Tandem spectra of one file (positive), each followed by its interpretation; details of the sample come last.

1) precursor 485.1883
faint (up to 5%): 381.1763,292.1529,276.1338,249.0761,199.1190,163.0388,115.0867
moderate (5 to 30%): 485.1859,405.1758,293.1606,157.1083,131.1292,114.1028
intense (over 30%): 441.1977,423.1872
Mass differences fit CO2 to 441.1977. Low-mass fragments fit 157.1083 C6H13N4O+, 131.1292 C5H15N4+. Ranked ion formulas (unconfirmed): C20H29N4O10+ 0.13. Observed at 115 s.

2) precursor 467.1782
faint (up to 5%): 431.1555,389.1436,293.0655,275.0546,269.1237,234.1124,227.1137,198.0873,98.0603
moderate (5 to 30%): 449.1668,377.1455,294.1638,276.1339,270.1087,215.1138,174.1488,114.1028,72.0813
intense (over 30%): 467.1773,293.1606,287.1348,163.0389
Mass differences fit H2O to 449.1668. Low-mass fragments fit 72.0813 C4H10N+. Ranked ion formulas (unconfirmed): C20H27N4O9+ 0.26; C21H31N4O4S2+ 0.10. Observed at 116 s.

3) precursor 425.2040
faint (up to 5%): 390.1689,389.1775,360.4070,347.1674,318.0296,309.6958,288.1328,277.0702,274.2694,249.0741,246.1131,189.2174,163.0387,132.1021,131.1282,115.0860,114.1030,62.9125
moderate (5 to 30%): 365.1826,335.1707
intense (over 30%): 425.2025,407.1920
Mass differences fit C2H4O2 to 365.1826. Low-mass fragments fit 132.1021 C6H14NO2+, 115.0860 C5H11N2O+. Ranked ion formulas (unconfirmed): C19H29N4O7+ 0.16. Observed at 116 s.

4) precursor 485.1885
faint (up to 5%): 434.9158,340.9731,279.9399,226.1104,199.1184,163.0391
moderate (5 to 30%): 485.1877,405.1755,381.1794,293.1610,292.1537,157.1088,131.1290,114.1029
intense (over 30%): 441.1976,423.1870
Mass differences fit CO2 to 441.1976. Low-mass fragments fit 131.1290 C5H15N4+. Ranked ion formulas (unconfirmed): C20H29N4O10+ 0.08. Observed at 137 s.

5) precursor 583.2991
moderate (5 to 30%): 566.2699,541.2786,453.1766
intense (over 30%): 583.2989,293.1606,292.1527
The ion at 292.1527 would be the monomer if this is a proton-bound dimer. Observed at 198 s.

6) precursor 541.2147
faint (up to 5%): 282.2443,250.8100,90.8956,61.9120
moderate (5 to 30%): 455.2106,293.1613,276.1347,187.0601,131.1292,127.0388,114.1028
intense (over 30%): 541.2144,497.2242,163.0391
Mass differences fit CO2 to 497.2242. Low-mass fragments fit 131.1292 C5H15N4+. Observed at 212 s.

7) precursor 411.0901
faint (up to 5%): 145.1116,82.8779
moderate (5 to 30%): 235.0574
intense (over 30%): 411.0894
Tentative composition C16H20NaO11+. Observed at 213 s.
Annotated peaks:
m/z 235.0574 C10H12NaO5+
m/z 411.0894 C16H20NaO11+ (precursor)

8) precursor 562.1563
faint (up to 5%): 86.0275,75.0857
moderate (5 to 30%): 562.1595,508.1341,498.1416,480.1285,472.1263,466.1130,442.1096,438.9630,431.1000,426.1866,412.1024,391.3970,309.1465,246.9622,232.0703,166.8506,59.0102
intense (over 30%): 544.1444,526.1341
Mass differences fit H2O to 544.1444, 2 H2O to 526.1341. Observed at 242 s.

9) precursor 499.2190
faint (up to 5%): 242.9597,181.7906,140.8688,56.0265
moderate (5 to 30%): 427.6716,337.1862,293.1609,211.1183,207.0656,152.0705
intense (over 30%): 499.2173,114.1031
C25H31N4O7+; most likely C25H30N4O7 as [M+H]+. No structure assigned. A better scan would help confirm this. Observed at 244 s.
Annotated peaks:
m/z 114.1031 C5H12N3+
m/z 152.0705 C8H10NO2+
m/z 207.0656 C11H11O4+
m/z 337.1862 C16H25N4O4+
m/z 499.2173 C25H31N4O7+ (precursor)

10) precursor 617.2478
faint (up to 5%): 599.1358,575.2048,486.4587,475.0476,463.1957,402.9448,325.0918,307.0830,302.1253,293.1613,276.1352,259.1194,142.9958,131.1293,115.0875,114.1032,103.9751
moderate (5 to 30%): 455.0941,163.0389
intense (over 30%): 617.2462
Tentative composition C29H37N4O11+. Another ion of the same compound would help confirm this. Observed at 245 s.
Annotated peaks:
m/z 114.1032 C5H12N3+
m/z 115.0875 C5H11N2O+
m/z 131.1293 C5H15N4+
m/z 163.0389 C9H7O3+
m/z 259.1194 C13H15N4O2+
m/z 276.1352 C14H18N3O3+
m/z 293.1613 C14H21N4O3+
m/z 302.1253 C13H20NO7+
m/z 455.0941 C21H17N3O9+•
m/z 617.2462 C29H37N4O11+ (precursor)

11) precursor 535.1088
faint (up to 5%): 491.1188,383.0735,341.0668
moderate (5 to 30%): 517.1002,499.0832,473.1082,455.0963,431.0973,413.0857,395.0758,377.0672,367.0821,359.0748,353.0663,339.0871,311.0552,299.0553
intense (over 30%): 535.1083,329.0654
Tentatively O=C(O)CC(=O)OC1C(c2c(O)cc(O)c3c(=O)cc(-c4ccc(O)c(O)c4)oc23)OC(CO)C(O)C1O or a related isomer (C24H22O14, [M+H]+). Likely class: Flavonoids. Observed at 269 s.
Chance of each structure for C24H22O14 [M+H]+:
O=C(O)CC(=O)OC1C(c2c(O)cc(O)c3c(=O)cc(-c4ccc(O)c(O)c4)oc23)OC(CO)C(O)C1O, p=35%
O=C(O)CC(=O)OCC1OC(c2c(O)cc3oc(-c4ccc(O)c(O)c4)cc(=O)c3c2O)C(O)C(O)C1O, p=10%
O=C(O)CC(=O)OC1C(c2c(O)cc3oc(-c4ccc(O)c(O)c4)cc(=O)c3c2O)OC(CO)C(O)C1O (in silico), p=3%
not listed, p=52%
Annotated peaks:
m/z 299.0553 C16H11O6+
m/z 311.0552 C17H11O6+
m/z 329.0654 C17H13O7+
m/z 339.0871 C19H15O6+
m/z 353.0663 C19H13O7+
m/z 359.0748 C18H15O8+
m/z 367.0821 C20H15O7+
m/z 377.0672 C21H13O7+
m/z 395.0758 C21H15O8+
m/z 413.0857 C21H17O9+
m/z 431.0973 C21H19O10+
m/z 455.0963 C23H19O10+ loss of CH4O4
m/z 473.1082 C23H21O11+ loss of CH2O3
m/z 517.1002 C24H21O13+ loss of H2O
m/z 535.1083 C24H23O14+ (precursor)

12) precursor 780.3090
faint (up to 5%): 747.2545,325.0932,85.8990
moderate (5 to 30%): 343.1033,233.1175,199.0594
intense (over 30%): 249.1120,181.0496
Tentatively COc1cc(C(=O)OCC2OC(OCC3C(CO)Cc4cc(OC)c(O)c(OC)c4C3c3cc(OC)c(O)c(OC)c3)C(O)C(O)C2O)cc(OC)c1O or a related isomer (C37H46O17, [M+NH4]+). Likely class: Lignan glycosides. Observed at 275 s.
Chance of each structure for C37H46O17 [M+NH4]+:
COc1cc(C(=O)OCC2OC(OCC3C(CO)Cc4cc(OC)c(O)c(OC)c4C3c3cc(OC)c(O)c(OC)c3)C(O)C(O)C2O)cc(OC)c1O, p=42%
COc1cc(C(=O)OC2C(OCC3C(CO)Cc4cc(OC)c(O)c(OC)c4C3c3cc(OC)c(O)c(OC)c3)OC(CO)C(O)C2O)cc(OC)c1O, p=4%
not listed, p=54%
Annotated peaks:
m/z 181.0496 C9H9O4+
m/z 199.0594 C9H11O5+
m/z 233.1175 C14H17O3+
m/z 249.1120 C14H17O4+
m/z 325.0932 C15H17O8+
m/z 343.1033 C15H19O9+

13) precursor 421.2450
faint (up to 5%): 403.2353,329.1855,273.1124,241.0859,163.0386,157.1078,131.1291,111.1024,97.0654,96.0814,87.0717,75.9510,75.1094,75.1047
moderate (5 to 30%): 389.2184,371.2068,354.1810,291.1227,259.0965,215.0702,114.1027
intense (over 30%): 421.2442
Mass differences fit H2O to 403.2353, CH4O to 389.2184. Low-mass fragments fit 157.1078 C6H13N4O+, 131.1291 C5H15N4+, 114.1027 C5H12N3+, 97.0654 C6H9O+, 96.0814 C6H10N+. Ranked ion formulas (unconfirmed): C21H33N4O5+ 0.47. Observed at 278 s.

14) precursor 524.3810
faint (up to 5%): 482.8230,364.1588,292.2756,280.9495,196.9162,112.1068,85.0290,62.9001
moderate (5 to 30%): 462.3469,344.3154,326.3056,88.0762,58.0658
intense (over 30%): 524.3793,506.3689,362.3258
Tentative composition C26H54NO9+. Observed at 292 s.
Annotated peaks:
m/z 58.0658 C3H8N+
m/z 85.0290 C4H5O2+
m/z 88.0762 C4H10NO+
m/z 326.3056 C20H40NO2+
m/z 344.3154 C20H42NO3+
m/z 362.3258 C20H44NO4+
m/z 506.3689 C26H52NO8+ loss of H2O
m/z 524.3793 C26H54NO9+ (precursor)

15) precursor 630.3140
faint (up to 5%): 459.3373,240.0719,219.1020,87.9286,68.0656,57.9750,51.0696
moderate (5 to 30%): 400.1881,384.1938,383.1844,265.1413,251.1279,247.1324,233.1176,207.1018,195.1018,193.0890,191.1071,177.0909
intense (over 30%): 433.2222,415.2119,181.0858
C30H48NO13+; most likely C30H44O13 as [M+NH4]+. No structure assigned. A better scan would help confirm this. Observed at 312 s.
Annotated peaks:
m/z 177.0909 C11H13O2+
m/z 181.0858 C10H13O3+
m/z 191.1071 C12H15O2+
m/z 195.1018 C11H15O3+
m/z 207.1018 C12H15O3+
m/z 219.1020 C13H15O3+
m/z 233.1176 C14H17O3+
m/z 247.1324 C15H19O3+
m/z 251.1279 C14H19O4+
m/z 433.2222 C24H33O7+

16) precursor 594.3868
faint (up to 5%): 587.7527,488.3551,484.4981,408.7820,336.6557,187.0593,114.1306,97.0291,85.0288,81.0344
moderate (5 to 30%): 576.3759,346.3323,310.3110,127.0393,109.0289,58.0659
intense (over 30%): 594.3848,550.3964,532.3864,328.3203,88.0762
Mass differences fit H2O to 576.3759, CO2 to 550.3964. Ranked ion formulas (unconfirmed): C29H56NO11+ 0.66. Top candidate: [M+H]+ of C29H55NO11. If C29H56NO11+: assigned ions: 576.3759 C29H54NO10+, 550.3964 C28H56NO9+, 532.3864 C28H54NO8+, 346.3323 C20H44NO3+, 328.3203 C20H42NO2+, 310.3110 C20H40NO+, 187.0593 C8H11O5+, 127.0393 C6H7O3+, 109.0289 C6H5O2+, 97.0291 C5H5O2+, 88.0762 C4H10NO+, 85.0288 C4H5O2+, 81.0344 C5H5O+, 58.0659 C3H8N+. Observed at 329 s.

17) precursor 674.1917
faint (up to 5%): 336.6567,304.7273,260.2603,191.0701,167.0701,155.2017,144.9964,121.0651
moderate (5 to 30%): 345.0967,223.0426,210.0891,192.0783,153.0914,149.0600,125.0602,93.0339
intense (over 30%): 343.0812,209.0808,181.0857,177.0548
Ranked ion formulas (unconfirmed): C28H36NO18+ 0.85. Top candidate: [M+NH4]+ of C28H32O18. If C28H36NO18+: peaks explained: 345.0967 C18H17O7+, 343.0812 C18H15O7+, 209.0808 C11H13O4+, 191.0701 C11H11O3+, 181.0857 C10H13O3+, 177.0548 C10H9O3+, 167.0701 C9H11O3+, 153.0914 C9H13O2+, 149.0600 C9H9O2+, 125.0602 C7H9O2+, 121.0651 C8H9O+, 93.0339 C6H5O+. Observed at 354 s.

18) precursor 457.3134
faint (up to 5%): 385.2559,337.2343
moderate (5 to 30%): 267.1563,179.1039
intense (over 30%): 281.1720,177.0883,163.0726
Ranked ion formulas (unconfirmed): C23H46NaO7+ 0.22. Observed at 499 s.

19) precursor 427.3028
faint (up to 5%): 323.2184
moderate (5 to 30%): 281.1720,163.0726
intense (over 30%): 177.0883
Ranked ion formulas (unconfirmed): C22H44NaO6+ 0.15. Observed at 500 s.

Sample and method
Source: Maranta leuconeura
Mass spectrometer: Orbitrap Fusion
Study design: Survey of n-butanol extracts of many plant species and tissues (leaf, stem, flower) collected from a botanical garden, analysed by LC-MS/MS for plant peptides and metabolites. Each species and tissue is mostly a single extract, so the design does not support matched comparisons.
Material: leaf
Setting: botanical garden, adult live plants
Title: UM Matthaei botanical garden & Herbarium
